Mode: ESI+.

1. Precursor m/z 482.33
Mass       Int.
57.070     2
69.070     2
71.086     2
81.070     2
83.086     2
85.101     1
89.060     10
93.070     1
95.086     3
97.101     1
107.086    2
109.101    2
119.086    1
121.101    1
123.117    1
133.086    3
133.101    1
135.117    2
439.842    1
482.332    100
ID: By mass alone: 123.117 C9H15+, 119.086 C9H11+, 109.101 C8H13+, 107.086 C8H11+, 97.101 C7H13+, 95.086 C7H11+, 93.070 C7H9+, 89.060 C4H9O2+, 85.101 C6H13+, 83.086 C6H11+, 81.070 C6H9+, 71.086 C5H11+, 69.070 C5H9+, 57.070 C4H9+. Possible markers: 89.060 (polyethylene glycol unit). Eluted at 492 s.

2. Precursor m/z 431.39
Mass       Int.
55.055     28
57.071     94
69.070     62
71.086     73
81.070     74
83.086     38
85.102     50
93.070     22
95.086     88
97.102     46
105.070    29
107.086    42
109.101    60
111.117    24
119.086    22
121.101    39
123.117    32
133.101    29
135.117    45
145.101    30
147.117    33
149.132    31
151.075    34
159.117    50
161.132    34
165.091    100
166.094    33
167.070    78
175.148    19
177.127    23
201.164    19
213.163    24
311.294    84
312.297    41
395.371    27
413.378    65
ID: By mass alone: 161.132 C12H17+, 159.117 C12H15+, 147.117 C11H15+, 145.101 C11H13+, 123.117 C9H15+, 119.086 C9H11+, 111.117 C8H15+, 109.101 C8H13+, 107.086 C8H11+, 105.070 C8H9+, 97.102 C7H13+, 95.086 C7H11+, 93.070 C7H9+, 85.102 C6H13+, 83.086 C6H11+, 81.070 C6H9+, 71.086 C5H11+, 69.070 C5H9+, 55.055 C4H7+. Eluted at 497 s.

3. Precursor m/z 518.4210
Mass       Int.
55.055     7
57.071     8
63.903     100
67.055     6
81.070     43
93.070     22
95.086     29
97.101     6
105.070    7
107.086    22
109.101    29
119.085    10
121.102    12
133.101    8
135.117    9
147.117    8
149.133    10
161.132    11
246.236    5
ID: By mass alone: 161.132 C12H17+, 149.133 C11H17+, 147.117 C11H15+, 119.085 C9H11+, 109.101 C8H13+, 107.086 C8H11+, 105.070 C8H9+, 97.101 C7H13+, 95.086 C7H11+, 93.070 C7H9+, 81.070 C6H9+. Eluted at 493 s.

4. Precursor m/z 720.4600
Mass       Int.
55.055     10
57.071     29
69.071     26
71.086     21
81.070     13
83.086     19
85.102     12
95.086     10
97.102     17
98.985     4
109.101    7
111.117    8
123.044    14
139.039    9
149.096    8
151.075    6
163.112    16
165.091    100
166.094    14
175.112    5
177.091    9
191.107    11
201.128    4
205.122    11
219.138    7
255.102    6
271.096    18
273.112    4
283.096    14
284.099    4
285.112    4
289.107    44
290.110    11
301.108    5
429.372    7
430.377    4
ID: By mass alone: 163.112 C11H15O+, 149.096 C10H13O+, 139.039 C7H7O3+, 123.044 C7H7O2+, 111.117 C8H15+, 109.101 C8H13+, 97.102 C7H13+, 95.086 C7H11+, 85.102 C6H13+, 83.086 C6H11+, 81.070 C6H9+, 71.086 C5H11+, 69.071 C5H9+. Eluted at 494 s.

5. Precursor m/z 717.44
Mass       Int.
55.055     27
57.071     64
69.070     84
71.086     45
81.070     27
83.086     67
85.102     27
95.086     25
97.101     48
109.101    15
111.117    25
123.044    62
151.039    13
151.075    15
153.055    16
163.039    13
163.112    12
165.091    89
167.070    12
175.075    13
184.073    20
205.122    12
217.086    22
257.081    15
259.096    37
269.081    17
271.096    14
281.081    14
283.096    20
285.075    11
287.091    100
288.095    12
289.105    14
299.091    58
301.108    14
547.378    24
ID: By mass alone: 163.112 C11H15O+, 153.055 C8H9O3+, 123.044 C7H7O2+, 111.117 C8H15+, 109.101 C8H13+, 97.101 C7H13+, 95.086 C7H11+, 85.102 C6H13+, 83.086 C6H11+, 81.070 C6H9+, 71.086 C5H11+, 69.070 C5H9+. Eluted at 495 s.

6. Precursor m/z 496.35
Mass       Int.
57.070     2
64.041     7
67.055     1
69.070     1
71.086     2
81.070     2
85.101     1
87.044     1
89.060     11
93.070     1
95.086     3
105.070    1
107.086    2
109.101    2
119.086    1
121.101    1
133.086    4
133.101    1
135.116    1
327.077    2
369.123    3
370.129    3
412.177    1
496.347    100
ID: By mass alone: 119.086 C9H11+, 109.101 C8H13+, 107.086 C8H11+, 105.070 C8H9+, 95.086 C7H11+, 93.070 C7H9+, 89.060 C4H9O2+, 87.044 C4H7O2+, 85.101 C6H13+, 81.070 C6H9+, 71.086 C5H11+, 69.070 C5H9+, 67.055 C5H7+, 57.070 C4H9+. Possible markers: 89.060 (polyethylene glycol unit). Eluted at 496 s.

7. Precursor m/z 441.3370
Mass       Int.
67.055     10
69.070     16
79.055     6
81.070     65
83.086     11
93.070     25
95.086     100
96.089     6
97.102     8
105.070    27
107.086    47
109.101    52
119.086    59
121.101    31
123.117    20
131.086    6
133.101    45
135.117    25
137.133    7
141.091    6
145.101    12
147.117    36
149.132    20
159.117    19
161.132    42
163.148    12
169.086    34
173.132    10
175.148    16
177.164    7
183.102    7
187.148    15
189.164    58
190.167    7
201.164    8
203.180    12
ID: By mass alone: 173.132 C13H17+, 163.148 C12H19+, 161.132 C12H17+, 159.117 C12H15+, 149.132 C11H17+, 147.117 C11H15+, 145.101 C11H13+, 141.091 C8H13O2+, 137.133 C10H17+, 131.086 C10H11+, 123.117 C9H15+, 119.086 C9H11+, 109.101 C8H13+, 107.086 C8H11+, 105.070 C8H9+, 97.102 C7H13+, 95.086 C7H11+, 93.070 C7H9+, 83.086 C6H11+, 81.070 C6H9+, 79.055 C6H7+, 69.070 C5H9+, 67.055 C5H7+. Eluted at 492 s.

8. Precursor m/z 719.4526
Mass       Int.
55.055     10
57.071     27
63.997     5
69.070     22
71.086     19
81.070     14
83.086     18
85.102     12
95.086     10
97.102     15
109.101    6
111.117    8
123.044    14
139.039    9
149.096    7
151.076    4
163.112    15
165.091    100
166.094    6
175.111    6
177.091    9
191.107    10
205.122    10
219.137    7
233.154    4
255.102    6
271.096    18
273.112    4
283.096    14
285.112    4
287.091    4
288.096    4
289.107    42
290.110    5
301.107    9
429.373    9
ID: By mass alone: 163.112 C11H15O+, 149.096 C10H13O+, 139.039 C7H7O3+, 123.044 C7H7O2+, 111.117 C8H15+, 109.101 C8H13+, 97.102 C7H13+, 95.086 C7H11+, 85.102 C6H13+, 83.086 C6H11+, 81.070 C6H9+, 71.086 C5H11+, 69.070 C5H9+. Eluted at 494 s.

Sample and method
Source: Euphorbiaceae
Mass spectrometer: Q-Exactive Plus
Preparation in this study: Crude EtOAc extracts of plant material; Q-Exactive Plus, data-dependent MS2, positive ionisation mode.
Extract: ethyl acetate
Method: Q-Exactive Plus, ddMS2, positive mode
Material: plant crude extract
Setting: New Caledonia
Dataset: New Caledonian Euphorbiaceae part1
MassIVE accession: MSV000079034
